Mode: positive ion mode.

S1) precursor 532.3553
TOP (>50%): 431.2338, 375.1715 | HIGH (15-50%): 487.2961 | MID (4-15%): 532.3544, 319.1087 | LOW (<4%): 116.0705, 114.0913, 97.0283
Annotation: Mass differences fit C2H7N to 487.2961. Candidate ion formulas, none certain: C31H51NO4P+, score 0.41. tR 2.9 min.

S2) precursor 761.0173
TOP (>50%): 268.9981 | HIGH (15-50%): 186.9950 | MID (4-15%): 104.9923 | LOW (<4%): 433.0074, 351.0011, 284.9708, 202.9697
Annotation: Likely salt cluster ion: C18H27O18Na10+. tR 3.2 min.

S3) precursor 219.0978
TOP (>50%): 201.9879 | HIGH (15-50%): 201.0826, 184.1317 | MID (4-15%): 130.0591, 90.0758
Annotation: Ion formula C8H15N2O5+; adduct and structure open. A better scan would help confirm this. Much of the strong signal is not assigned to this ion. tR 2.6 min.

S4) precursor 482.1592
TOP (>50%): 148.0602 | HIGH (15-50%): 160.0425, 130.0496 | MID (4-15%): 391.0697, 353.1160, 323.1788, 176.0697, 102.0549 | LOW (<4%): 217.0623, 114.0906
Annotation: Mass differences fit C5H7NO3 to 353.1160. Fragments with one fitting formula: 130.0496 C5H8NO3+, 102.0549 C4H8NO2+. Candidate ion formulas, none certain: C21H28N3O8S+, score 0.35. tR 2.6 min.

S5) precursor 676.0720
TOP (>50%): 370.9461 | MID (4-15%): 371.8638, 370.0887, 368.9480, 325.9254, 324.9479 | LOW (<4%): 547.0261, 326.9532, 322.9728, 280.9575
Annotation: Reads as inorganic or metal-containing ion. tR 3.4 min.

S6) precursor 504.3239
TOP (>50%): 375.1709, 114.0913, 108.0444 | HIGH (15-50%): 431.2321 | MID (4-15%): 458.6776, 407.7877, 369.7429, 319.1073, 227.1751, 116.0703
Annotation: Ion formula probably C29H47NO4P+. A better scan would help confirm this. tR 2.9 min.
Assigned peaks: 375.1709: C21H28O4P+

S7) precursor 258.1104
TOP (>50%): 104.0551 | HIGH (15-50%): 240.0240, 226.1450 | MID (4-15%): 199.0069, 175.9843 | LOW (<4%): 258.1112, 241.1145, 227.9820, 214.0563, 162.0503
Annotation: Ion formula C8H21NO6P+; adduct and structure open. A better scan would help confirm this. Much of the strong signal is not assigned to this ion. tR 3.7 min.

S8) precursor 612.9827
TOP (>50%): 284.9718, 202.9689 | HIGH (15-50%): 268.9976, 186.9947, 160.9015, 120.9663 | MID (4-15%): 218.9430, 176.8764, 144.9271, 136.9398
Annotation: Reads as inorganic or metal-containing ion. tR 3.3 min.

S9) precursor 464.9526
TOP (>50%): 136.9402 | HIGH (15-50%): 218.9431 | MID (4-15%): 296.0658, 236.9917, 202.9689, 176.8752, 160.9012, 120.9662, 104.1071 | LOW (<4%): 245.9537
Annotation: Reads as inorganic or metal-containing ion. tR 3.3 min.

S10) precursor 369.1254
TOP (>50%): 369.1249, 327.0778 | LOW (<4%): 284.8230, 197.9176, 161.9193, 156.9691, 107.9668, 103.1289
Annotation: [M+H]+ of C21H21O4P; best candidate, uncertain: 2-Isopropylphenyl diphenyl phosphate, CC(C)c1ccccc1OP(=O)(Oc1ccccc1)Oc1ccccc1. A better scan would help confirm this. tR 2.1 min.
Chance of each structure for C21H21O4P [M+H]+: 2-Isopropylphenyl diphenyl phosphate, CC(C)c1ccccc1OP(=O)(Oc1ccccc1)Oc1ccccc1 62% | diphenyl (4-propan-2-ylphenyl) phosphate, CC(C)c1ccc(OP(=O)(Oc2ccccc2)Oc2ccccc2)cc1 3% | none of these 35%
Assigned peaks: 369.1249: precursor | 327.0778: C18H16O4P+ (C3H6 lost)

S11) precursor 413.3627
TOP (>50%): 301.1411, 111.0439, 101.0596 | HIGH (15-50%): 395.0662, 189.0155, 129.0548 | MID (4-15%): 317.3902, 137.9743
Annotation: C25H49O4+; most likely C25H48O4 as [M+H]+. No structure assigned. tR 2.2 min.
Assigned peaks: 129.0548: C6H9O3+ | 111.0439: C6H7O2+ | 101.0596: C5H9O2+

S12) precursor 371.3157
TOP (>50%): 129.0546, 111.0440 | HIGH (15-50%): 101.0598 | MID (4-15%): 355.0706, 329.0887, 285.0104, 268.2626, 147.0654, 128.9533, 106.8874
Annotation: C22H43O4+; most likely C22H42O4 as [M+H]+. No structure assigned. tR 1.3 min.
Chance of each structure for C22H42O4 [M+H]+: Di(2-ethylhexyl) adipate, CCCCC(CC)COC(=O)CCCCC(=O)OCC(CC)CCCC 30% | Dioctyl adipate, CCCCCCCCOC(=O)CCCCC(=O)OCCCCCCCC 7% | none of these 63%
Assigned peaks: 147.0654: C6H11O4+ | 129.0546: C6H9O3+ | 111.0440: C6H7O2+ | 101.0598: C5H9O2+

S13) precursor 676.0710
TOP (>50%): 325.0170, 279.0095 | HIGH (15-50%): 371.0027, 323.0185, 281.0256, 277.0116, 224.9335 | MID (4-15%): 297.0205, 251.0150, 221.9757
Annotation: No annotation. tR 2.4 min.

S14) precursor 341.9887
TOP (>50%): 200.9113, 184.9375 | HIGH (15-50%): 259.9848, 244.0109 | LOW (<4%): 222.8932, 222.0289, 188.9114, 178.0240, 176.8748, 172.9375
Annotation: Reads as inorganic or metal-containing ion. tR 3.4 min.

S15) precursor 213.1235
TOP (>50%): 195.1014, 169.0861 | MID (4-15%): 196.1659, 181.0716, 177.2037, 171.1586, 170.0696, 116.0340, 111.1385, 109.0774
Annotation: C10H17N2O3+; most likely C10H16N2O3 as [M+H]+. No structure assigned. tR 2.8 min.

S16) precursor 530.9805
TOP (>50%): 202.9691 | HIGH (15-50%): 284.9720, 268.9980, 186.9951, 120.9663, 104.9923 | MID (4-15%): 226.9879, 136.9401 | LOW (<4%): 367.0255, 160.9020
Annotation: Reads as inorganic or metal-containing ion. tR 3.3 min.

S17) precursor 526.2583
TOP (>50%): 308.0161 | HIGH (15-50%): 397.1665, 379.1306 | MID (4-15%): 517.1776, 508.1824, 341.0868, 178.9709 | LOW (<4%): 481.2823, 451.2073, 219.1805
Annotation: Ion formula C25H40N3O7S+; adduct and structure open. A better scan would help confirm this. Much of the strong signal is not assigned to this ion. tR 2.8 min.

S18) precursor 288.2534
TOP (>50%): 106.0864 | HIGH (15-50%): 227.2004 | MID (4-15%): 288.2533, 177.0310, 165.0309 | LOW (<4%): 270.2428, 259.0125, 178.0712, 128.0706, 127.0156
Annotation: Likely Lauryl diethanolamide, CCCCCCCCCCCC(=O)N(CCO)CCO or a close isomer (C16H33NO3, [M+H]+). tR 3.1 min.
Chance of each structure for C16H33NO3 [M+H]+: Lauryl diethanolamide, CCCCCCCCCCCC(=O)N(CCO)CCO 43% | none of these 57%
Assigned peaks: 288.2533: precursor | 227.2004: C14H27O2+ (C2H7NO lost) | 106.0864: C4H12NO2+

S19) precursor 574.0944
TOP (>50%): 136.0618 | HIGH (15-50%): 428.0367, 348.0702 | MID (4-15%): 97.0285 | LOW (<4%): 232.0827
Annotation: C16H26N5O14P2+; most likely C16H25N5O14P2 as [M+H]+. No structure assigned. tR 2.4 min.
Chance of each structure for C16H25N5O14P2 [M+H]+: CC1OC(OP(=O)(O)OP(=O)(O)OCC2OC(n3cnc4c(N)ncnc43)C(O)C2O)C(O)C(O)C1O 17% | CC(OP(=O)(OCC1OC(n2cnc3c(N)ncnc32)C(O)C1O)OP(=O)(O)O)C(O)C(O)C(O)C=O 4% | none of these 79%
Assigned peaks: 428.0367: C10H16N5O10P2+ | 136.0618: C5H6N5+ | 97.0285: C5H5O2+

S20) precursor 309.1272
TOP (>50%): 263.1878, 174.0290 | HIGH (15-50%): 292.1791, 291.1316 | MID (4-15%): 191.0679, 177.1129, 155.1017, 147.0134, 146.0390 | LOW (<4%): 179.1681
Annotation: Ion formula C15H21N2O3S+; adduct and structure open. A better scan would help confirm this. Much of the strong signal is not assigned to this ion. tR 2.7 min.

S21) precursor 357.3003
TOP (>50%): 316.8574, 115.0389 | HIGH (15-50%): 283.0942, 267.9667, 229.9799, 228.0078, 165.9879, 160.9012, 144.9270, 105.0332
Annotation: Ion formula probably C21H41O4+. A better scan would help confirm this. Much of the strong signal is not assigned to this ion. tR 3.9 min.

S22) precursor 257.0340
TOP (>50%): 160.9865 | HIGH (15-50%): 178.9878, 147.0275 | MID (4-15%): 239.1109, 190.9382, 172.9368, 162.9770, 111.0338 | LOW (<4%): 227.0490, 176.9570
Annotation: Ion formula C7H15O6P2+; adduct and structure open. A better scan would help confirm this. Much of the strong signal is not assigned to this ion. tR 3.9 min.

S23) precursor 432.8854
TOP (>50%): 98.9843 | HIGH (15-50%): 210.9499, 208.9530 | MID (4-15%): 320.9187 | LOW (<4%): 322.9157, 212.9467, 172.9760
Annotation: Reads as inorganic or metal-containing ion. tR 2.3 min.

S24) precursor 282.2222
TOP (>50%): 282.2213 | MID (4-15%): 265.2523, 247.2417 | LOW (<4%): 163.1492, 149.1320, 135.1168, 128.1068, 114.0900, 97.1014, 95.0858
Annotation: Fragments with one fitting formula: 149.1320 C11H17+, 135.1168 C10H15+, 97.1014 C7H13+, 95.0858 C7H11+. tR 2.0 min.

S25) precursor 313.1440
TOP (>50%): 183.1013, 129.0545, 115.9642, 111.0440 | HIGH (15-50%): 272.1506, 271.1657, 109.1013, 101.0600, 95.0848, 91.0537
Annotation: Ion formula probably C19H21O4+. tR 1.9 min.
Assigned peaks: 183.1013: C10H15O3+ | 129.0545: C6H9O3+ | 111.0440: C6H7O2+ | 109.1013: C8H13+ | 101.0600: C5H9O2+ | 95.0848: C7H11+ | 91.0537: C7H7+

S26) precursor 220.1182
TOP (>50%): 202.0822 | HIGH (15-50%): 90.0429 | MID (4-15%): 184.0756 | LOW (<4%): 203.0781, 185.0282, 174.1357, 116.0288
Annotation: Ion formula C9H18NO5+; adduct and structure open. A better scan would help confirm this. tR 2.6 min.

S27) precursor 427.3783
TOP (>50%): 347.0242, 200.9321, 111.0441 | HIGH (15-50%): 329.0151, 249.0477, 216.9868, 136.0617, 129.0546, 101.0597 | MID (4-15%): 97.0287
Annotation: C26H51O4+; most likely C26H50O4 as [M+H]+. No structure assigned. Much of the strong signal is not assigned to this ion. tR 2.3 min.

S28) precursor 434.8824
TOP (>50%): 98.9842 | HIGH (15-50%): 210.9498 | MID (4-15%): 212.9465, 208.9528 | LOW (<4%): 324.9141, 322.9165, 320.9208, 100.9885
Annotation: Reads as inorganic or metal-containing ion. tR 1.5 min.

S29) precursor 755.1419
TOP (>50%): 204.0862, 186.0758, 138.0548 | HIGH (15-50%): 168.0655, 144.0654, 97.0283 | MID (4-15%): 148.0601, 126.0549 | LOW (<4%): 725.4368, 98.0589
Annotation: Fragments with one fitting formula: 144.0654 C6H10NO3+, 126.0549 C6H8NO2+, 97.0283 C5H5O2+. tR 2.5 min.

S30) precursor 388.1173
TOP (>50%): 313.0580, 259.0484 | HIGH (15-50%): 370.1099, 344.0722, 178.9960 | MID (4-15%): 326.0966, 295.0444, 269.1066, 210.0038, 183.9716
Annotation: Ion formula C15H22N3O7S+; adduct and structure open. A better scan would help confirm this. Much of the strong signal is not assigned to this ion. tR 2.5 min.

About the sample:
Organism or sample type: Homo sapiens
Mass spectrometer: LTQ Orbitrap Velos
Study design: Human Calu-3 lung cells were infected with pandemic H1N1 influenza virus (Cal04) or mock-infected, and lipids were profiled over a time course. Five biological replicates per condition and time point were collected.
Preparation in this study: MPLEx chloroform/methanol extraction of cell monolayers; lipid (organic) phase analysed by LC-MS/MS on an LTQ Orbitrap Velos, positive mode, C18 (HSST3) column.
Material: cultured lung cells, lipid extract
Strain: Calu-3
Time: 36 h
Extract: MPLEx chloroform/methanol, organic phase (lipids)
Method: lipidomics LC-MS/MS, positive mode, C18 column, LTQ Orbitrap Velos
Treatment: mock infection
Data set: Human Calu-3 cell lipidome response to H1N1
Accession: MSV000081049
